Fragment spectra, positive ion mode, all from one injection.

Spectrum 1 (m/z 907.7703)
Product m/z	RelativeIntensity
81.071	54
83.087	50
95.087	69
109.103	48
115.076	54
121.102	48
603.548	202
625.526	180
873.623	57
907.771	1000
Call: Tentatively the lipid HexCer 48:4;O2 (C54H99NO8, [M+NH4]+). Retention 7.4 min.
Fragment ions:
- 907.771 = precursor
- 603.548 = C38H71N2O3+
- 115.076 = C6H11O2+
- 95.087 = C7H11+

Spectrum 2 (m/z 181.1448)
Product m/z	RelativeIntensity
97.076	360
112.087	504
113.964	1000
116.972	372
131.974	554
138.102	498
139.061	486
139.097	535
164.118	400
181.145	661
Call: Tentative composition C9H17N4+. The call may need more than this one scan. Retention 7.4 min.

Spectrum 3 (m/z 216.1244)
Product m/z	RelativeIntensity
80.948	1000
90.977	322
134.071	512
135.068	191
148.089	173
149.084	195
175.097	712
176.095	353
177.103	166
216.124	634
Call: Tentative composition C11H14N5+. The call may need more than this one scan. Retention 7.4 min.

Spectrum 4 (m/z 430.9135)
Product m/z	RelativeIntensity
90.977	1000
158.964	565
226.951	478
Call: Probably not a sample metabolite as such: salt cluster ion, C6H6O12Na7+. Retention 7.4 min.

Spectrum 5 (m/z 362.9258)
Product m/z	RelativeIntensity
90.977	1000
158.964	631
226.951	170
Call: Probably not a sample metabolite as such: salt cluster ion, C5H5O10Na6+. Retention 7.5 min.

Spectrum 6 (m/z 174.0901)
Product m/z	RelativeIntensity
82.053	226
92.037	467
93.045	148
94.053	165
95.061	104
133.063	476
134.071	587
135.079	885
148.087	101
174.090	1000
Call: By mass alone: 134.071 C7H8N3+. Retention 7.4 min.

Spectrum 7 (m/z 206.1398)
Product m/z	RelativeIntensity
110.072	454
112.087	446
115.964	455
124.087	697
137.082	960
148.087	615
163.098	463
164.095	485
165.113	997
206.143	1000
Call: Tentative formulas, best first: C10H16N5+, score 0.89. Assuming C10H16N5+: fragment formulas: 165.113 C8H13N4+, 163.098 C8H11N4+, 148.087 C8H10N3+, 137.082 C6H9N4+, 124.087 C6H10N3+, 112.087 C5H10N3+, 110.072 C5H8N3+. Retention 7.5 min.

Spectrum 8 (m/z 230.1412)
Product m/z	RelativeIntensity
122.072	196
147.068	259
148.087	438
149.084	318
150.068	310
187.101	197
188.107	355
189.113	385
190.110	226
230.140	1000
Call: By mass alone: 148.087 C8H10N3+, 122.072 C6H8N3+. Retention 7.4 min.

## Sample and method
Organism listed for the study: Bike
Acquired on: Q Exactive
Preparation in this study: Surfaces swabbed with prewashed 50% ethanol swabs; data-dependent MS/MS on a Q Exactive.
Study design: The design has no defined comparison groups, and sample sites are only known from plate positions.
Material: swab of bike, helmet or lock surface
Setting: bike and helmet surfaces
Extract: 50% ethanol swab
Dataset: Wide MS Course Human Habitat Group 1
MassIVE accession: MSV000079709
